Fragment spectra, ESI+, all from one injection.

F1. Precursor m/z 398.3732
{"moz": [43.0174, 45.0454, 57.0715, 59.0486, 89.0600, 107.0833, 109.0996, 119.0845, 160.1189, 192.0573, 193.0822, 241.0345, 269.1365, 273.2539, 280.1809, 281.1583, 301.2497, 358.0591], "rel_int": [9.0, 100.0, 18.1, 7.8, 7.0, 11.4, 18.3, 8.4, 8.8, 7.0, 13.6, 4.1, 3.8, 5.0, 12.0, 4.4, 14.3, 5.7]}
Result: Small ions: 89.0600 C4H9O2+, 59.0486 C3H7O+, 43.0174 C2H3O+. Ranked ion formulas (unconfirmed): C23H48N3O2+ (41% of fragment height). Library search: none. Retention time: 6320 s.

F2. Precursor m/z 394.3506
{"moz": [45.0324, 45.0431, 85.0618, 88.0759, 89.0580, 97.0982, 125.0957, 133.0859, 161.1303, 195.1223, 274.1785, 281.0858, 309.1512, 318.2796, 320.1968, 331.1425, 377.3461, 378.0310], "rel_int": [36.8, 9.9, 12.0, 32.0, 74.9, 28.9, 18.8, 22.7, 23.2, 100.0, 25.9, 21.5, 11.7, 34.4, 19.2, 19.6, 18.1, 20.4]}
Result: Ion formula C21H48NO5+; adduct and structure open. A better scan would help confirm this. Much of the strong signal is not assigned to this ion. Retention time: 7094 s.

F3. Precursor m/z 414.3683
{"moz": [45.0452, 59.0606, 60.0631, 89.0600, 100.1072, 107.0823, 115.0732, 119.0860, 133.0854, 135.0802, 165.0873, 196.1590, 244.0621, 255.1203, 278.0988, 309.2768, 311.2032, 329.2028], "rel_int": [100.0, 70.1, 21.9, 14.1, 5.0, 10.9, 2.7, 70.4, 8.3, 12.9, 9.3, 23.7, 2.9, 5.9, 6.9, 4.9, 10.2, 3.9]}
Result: Small ions: 119.0860 C9H11+, 89.0600 C4H9O2+, 59.0606 C2H7N2+. Ranked ion formulas (unconfirmed): C23H48N3O3+ (60% of fragment height). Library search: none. Retention time: 6860 s.

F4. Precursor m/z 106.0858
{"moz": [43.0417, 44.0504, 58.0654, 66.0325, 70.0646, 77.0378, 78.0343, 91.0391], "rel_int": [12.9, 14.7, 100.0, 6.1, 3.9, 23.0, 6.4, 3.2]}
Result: C4H12NO2+; most likely C4H11NO2 as [M+H]+. No structure assigned. Retention time: 6413 s.
Peak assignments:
  58.0654 = C3H8N+ (loss of CH4O2)
  44.0504 = C2H6N+ (loss of C2H6O2)

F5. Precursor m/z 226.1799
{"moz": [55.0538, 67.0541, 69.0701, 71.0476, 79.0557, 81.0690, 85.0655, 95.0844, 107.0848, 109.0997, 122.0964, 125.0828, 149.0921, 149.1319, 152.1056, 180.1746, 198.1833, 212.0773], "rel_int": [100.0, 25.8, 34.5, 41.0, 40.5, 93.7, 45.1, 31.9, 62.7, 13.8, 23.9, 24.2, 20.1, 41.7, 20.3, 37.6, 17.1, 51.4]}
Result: Precursor loses CH2O2 to 180.1746. Ranked ion formulas (unconfirmed): C13H24NO2+ (69% of fragment height). The first would be C13H23NO2 as [M+H]+. Under C13H24NO2+: fragments: 180.1746 C12H22N+, 152.1056 C9H14NO+, 149.1319 C11H17+, 122.0964 C8H12N+, 107.0848 C8H11+, 95.0844 C7H11+, 85.0655 C5H9O+, 81.0690 C6H9+, 69.0701 C5H9+, 67.0541 C5H7+, 55.0538 C4H7+. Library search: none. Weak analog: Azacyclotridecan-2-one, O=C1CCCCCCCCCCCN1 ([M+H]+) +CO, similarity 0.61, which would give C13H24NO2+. Retention time: 6937 s.

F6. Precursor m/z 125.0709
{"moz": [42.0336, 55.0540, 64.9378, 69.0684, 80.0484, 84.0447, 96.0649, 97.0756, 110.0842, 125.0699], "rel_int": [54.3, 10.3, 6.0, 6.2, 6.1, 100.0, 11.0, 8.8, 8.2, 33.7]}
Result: Ion formula C6H9N2O+; adduct and structure open. A better scan would help confirm this. Retention time: 4438 s.
Peak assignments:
  125.0699 = C6H9N2O+ (precursor)
  97.0756 = C5H9N2+ (loss of CO)
  84.0447 = C4H6NO+ (loss of C2H3N)
  80.0484 = C5H6N+ (loss of CH3NO)
  55.0540 = C4H7+ (loss of C2H2N2O)
  42.0336 = C2H4N+ (loss of C4H5NO)

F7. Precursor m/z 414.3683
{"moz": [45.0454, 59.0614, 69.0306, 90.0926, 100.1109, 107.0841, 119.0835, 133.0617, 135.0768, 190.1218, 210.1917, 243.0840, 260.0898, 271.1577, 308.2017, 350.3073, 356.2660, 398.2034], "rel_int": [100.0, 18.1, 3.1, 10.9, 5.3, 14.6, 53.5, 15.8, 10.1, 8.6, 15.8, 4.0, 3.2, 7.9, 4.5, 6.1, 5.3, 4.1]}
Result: Small ions: 100.1109 C6H14N+, 59.0614 C2H7N2+. No confident formula. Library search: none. Retention time: 7166 s.

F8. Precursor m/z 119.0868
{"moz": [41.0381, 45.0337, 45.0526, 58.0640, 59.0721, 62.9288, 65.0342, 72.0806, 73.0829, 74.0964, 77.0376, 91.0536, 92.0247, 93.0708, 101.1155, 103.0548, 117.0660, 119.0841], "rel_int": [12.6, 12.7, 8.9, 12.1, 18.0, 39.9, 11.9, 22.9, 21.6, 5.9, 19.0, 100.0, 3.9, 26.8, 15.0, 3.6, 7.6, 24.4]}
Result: Small ions: 93.0708 C7H9+, 91.0536 C7H7+, 41.0381 C3H5+. Commonly read as 91.0536 (benzyl or tropylium), though other structures fit. No confident formula. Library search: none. Retention time: 6261 s.

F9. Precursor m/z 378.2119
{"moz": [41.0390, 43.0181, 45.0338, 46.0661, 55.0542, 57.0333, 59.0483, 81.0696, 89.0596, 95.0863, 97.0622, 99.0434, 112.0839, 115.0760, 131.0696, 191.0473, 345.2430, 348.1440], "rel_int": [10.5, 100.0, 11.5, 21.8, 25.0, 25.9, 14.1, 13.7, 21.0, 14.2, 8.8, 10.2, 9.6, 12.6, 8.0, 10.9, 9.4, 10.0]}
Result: Ion formula probably C17H32NO8+. The call may need more than this one scan. Retention time: 6262 s.
Peak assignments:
  131.0696 = C6H11O3+
  115.0760 = C6H11O2+
  99.0434 = C5H7O2+
  95.0863 = C7H11+
  89.0596 = C4H9O2+
  81.0696 = C6H9+
  59.0483 = C3H7O+
  57.0333 = C3H5O+
  55.0542 = C4H7+
  45.0338 = C2H5O+
  43.0181 = C2H3O+
  41.0390 = C3H5+

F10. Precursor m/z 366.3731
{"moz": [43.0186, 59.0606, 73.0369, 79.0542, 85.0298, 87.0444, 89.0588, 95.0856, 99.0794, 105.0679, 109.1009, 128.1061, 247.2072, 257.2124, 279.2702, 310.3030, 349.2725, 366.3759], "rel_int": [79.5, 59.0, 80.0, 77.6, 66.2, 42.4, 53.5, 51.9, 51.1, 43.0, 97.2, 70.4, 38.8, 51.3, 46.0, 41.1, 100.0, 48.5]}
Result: Small ions: 109.1009 C8H13+, 95.0856 C7H11+, 89.0588 C4H9O2+, 87.0444 C4H7O2+, 79.0542 C6H7+, 59.0606 C2H7N2+, 43.0186 C2H3O+. Commonly read as 89.0588 (polyethylene glycol unit), though other structures fit. No confident formula. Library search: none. Retention time: 6348 s.

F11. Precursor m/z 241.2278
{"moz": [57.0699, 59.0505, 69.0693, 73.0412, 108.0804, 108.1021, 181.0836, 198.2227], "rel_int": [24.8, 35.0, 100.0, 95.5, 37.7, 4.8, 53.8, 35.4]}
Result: C14H29N2O+; most likely C14H28N2O as [M+H]+. No structure assigned. Retention time: 6967 s.
Peak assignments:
  198.2227 = C13H28N+ (loss of HNCO)
  108.0804 = C7H10N+
  69.0693 = C5H9+
  57.0699 = C4H9+

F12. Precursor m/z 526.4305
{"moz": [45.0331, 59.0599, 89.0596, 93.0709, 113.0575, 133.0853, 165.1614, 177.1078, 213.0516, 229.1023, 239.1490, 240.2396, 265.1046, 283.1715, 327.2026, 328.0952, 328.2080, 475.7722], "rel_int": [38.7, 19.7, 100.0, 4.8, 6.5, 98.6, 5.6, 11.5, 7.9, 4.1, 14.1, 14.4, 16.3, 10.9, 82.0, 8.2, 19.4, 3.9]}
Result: C27H60NO8+; most likely C27H56O8 as [M+NH4]+. No structure assigned. Likely class: Organooxygen compounds. Retention time: 6714 s.
Possible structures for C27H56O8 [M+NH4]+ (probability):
  CCCCCCCCCCCCCOCCOCCOCCOCCOCCOCCOCCO: 0.18
  CCCCCCCCCCCC(C)OCCOCCOCCOCCOCCOCCOCCO (in silico): 0.06
  none of these: 0.76
Peak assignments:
  327.2026 = C14H31O8+
  239.1490 = C10H23O6+
  93.0709 = C7H9+
  45.0331 = C2H5O+

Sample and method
Organism: Homo sapiens
Acquired on: 6545 Q-TOF LC/MS
Dose: 10 uL injection
Dataset: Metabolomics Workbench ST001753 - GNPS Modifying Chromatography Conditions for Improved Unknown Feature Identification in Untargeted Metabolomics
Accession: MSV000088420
